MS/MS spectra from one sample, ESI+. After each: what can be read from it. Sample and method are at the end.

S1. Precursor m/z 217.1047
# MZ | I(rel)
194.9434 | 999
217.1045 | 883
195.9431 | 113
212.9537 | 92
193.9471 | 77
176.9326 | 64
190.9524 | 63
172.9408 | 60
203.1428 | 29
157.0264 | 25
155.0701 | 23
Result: Reads as inorganic or metal-containing ion. tR 8.5 min.

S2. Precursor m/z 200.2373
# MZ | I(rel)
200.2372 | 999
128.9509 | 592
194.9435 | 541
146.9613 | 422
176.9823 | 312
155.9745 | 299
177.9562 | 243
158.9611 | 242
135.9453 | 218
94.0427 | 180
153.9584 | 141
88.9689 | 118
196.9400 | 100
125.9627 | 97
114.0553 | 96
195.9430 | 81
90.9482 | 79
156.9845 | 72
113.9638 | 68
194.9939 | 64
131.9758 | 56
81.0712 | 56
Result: Reads as inorganic or metal-containing ion. tR 8.8 min.

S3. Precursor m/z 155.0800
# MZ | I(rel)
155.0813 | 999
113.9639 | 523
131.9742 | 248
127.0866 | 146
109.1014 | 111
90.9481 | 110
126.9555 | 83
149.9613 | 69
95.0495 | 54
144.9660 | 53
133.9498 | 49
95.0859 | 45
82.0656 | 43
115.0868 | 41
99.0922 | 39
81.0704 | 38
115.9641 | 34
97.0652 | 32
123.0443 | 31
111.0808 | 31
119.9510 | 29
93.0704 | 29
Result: Fragments with one fitting formula: 123.0443 C7H7O2+, 115.0868 C5H11N2O+, 111.0808 C7H11O+, 99.0922 C5H11N2+, 97.0652 C6H9O+, 95.0495 C6H7O+. tR 8.5 min.

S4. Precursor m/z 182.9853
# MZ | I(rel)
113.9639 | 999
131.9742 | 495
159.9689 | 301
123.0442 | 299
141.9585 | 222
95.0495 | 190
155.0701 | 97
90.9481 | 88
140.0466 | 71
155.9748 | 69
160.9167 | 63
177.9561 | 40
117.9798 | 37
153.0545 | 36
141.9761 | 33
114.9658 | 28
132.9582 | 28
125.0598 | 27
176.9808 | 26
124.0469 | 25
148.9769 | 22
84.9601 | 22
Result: Likely iron adduct ion: FeC5H7N2O2+. tR 8.7 min.

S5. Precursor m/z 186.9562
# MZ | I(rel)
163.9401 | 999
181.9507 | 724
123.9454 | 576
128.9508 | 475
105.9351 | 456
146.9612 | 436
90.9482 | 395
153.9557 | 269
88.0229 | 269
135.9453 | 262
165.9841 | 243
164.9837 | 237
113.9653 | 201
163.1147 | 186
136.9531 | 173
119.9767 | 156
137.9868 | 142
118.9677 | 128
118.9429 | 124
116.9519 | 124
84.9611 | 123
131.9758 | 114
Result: Reads as inorganic or metal-containing ion. tR 8.6 min.

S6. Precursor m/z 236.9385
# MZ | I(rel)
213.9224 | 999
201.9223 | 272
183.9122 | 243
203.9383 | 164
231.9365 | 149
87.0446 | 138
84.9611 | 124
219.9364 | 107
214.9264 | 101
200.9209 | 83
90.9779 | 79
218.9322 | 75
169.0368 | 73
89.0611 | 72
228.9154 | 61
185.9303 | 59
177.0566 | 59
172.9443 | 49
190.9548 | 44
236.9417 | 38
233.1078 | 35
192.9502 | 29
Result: Reads as inorganic or metal-containing ion. tR 8.6 min.

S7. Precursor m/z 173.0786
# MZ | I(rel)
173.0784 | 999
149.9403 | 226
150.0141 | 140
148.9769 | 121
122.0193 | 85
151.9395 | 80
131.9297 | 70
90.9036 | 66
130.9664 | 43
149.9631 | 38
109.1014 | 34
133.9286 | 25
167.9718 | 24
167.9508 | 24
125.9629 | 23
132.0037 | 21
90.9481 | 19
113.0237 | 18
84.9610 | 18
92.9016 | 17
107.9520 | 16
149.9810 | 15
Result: Best ion formula, uncertain: C6H14NaO4+. This spectrum alone may not be enough to confirm it. tR 8.8 min.

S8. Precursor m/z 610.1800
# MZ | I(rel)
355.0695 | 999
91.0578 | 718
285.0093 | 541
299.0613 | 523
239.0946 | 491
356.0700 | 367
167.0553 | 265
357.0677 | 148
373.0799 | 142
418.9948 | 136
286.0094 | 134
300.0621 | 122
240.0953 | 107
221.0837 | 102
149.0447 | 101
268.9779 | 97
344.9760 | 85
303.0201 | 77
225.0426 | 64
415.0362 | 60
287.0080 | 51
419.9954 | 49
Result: Reads as siloxane background ion. tR 8.8 min.

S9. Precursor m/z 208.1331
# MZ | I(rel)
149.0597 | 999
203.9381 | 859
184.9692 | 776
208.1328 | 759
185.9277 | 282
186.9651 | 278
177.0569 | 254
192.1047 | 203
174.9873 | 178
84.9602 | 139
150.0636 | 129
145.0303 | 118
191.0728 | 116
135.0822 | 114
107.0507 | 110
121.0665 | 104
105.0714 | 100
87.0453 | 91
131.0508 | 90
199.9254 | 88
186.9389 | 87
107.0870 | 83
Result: Best ion formula, uncertain: C12H18NO2+. Some main peaks are unassigned, so the spectrum may be mixed. tR 8.7 min.

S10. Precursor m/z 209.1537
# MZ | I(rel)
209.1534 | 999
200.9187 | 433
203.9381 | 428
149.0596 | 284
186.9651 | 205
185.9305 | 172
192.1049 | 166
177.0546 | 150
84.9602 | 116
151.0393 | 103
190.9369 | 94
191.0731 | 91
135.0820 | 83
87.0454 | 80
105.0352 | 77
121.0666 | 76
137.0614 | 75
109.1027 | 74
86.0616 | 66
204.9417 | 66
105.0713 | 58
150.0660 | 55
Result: Best ion formula, uncertain: C13H21O2+. Some main peaks are unassigned, so the spectrum may be mixed. tR 8.8 min.

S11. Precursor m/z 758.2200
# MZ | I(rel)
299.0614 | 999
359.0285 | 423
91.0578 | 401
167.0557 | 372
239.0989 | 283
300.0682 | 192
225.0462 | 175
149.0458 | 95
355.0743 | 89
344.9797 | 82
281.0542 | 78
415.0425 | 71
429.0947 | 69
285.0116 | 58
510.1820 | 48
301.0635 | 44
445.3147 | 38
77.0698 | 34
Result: Reads as siloxane background ion. tR 8.5 min.

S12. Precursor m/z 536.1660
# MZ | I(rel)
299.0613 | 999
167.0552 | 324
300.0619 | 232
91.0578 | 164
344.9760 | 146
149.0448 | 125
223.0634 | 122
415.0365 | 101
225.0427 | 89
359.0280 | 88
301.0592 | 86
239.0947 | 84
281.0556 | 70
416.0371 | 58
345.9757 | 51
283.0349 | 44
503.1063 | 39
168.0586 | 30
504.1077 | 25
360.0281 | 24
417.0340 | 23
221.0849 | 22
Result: Reads as siloxane background ion. tR 8.6 min.

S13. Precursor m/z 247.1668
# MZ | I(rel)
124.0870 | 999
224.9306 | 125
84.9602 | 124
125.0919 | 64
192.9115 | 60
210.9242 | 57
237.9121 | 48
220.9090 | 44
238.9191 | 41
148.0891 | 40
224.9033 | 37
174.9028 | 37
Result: Best ion formula, uncertain: C12H19N6+. tR 8.7 min.
Assigned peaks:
  m/z 124.0870 C6H10N3+

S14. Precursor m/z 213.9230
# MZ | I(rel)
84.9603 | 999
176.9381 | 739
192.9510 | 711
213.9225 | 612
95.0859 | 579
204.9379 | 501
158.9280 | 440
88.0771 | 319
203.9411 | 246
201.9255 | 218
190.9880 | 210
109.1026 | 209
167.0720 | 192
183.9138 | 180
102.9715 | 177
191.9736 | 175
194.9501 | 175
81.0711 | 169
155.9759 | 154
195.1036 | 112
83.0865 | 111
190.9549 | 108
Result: Reads as inorganic or metal-containing ion. tR 8.4 min.

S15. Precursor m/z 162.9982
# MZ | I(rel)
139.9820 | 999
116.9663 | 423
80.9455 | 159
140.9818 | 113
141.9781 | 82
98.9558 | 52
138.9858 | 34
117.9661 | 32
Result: Reads as inorganic or metal-containing ion. tR 8.8 min.

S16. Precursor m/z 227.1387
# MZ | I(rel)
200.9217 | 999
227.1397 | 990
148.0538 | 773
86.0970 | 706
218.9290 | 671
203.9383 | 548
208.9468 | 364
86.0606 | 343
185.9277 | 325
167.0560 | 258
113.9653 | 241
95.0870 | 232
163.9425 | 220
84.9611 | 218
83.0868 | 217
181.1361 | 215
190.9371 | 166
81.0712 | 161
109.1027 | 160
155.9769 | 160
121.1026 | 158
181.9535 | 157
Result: Best ion formula, uncertain: C11H19N2O3+. This spectrum alone may not be enough to confirm it. Some main peaks are unassigned, so the spectrum may be mixed. tR 8.4 min.

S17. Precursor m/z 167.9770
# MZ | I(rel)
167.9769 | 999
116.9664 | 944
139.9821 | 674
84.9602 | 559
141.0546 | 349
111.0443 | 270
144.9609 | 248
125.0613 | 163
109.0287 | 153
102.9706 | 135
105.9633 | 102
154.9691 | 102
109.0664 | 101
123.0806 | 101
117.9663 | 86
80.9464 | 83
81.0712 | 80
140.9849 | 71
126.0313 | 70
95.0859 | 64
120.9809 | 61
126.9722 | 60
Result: Reads as inorganic or metal-containing ion. tR 8.8 min.

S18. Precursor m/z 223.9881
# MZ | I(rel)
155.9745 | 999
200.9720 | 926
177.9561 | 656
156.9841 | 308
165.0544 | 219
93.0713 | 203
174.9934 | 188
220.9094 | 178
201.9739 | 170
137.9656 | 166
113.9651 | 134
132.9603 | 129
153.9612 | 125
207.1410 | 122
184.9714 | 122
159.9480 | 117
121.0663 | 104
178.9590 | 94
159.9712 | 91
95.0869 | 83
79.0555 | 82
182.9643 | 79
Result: Reads as inorganic or metal-containing ion. tR 8.7 min.

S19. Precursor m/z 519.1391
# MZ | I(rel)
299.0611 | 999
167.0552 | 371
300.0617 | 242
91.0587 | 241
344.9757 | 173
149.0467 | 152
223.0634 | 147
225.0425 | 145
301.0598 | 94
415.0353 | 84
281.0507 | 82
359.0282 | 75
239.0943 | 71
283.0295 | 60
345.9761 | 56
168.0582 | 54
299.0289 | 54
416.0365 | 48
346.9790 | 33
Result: Reads as siloxane background ion. tR 8.6 min.

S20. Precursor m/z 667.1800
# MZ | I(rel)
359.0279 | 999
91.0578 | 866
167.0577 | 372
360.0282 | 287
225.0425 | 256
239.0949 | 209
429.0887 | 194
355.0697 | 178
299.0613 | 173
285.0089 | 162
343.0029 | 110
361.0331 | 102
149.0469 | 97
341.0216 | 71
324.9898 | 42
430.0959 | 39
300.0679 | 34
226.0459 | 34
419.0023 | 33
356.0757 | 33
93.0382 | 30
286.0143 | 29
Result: Reads as siloxane background ion. tR 8.6 min.

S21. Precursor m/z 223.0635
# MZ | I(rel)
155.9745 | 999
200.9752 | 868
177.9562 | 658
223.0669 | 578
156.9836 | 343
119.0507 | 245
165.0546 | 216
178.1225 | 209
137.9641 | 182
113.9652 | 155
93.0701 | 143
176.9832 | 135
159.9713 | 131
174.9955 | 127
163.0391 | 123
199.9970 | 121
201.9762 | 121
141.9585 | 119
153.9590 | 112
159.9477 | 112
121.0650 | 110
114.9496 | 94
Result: Fragments with one fitting formula: 121.0650 C8H9O+, 93.0701 C7H9+. tR 8.6 min.

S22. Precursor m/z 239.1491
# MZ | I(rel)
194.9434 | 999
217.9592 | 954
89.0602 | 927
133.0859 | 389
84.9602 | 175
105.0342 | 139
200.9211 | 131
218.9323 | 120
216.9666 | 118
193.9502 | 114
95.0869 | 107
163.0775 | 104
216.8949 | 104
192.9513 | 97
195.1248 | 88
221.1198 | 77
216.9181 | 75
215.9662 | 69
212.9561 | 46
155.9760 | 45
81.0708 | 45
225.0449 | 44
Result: The ion is C10H23O6+. Some main peaks are unassigned, so the spectrum may be mixed. tR 8.7 min.

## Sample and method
Source given for the study: Homo sapiens
Mass spectrometer: Q Exactive
Study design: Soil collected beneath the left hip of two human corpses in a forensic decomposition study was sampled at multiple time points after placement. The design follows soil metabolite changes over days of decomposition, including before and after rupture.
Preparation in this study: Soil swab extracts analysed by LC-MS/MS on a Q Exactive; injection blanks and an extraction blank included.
Material: soil beneath corpse left hip
Time: 0 days since placement
Setting: pine forest
Treatment: corpse decomposition
Health: pre rupture
Title: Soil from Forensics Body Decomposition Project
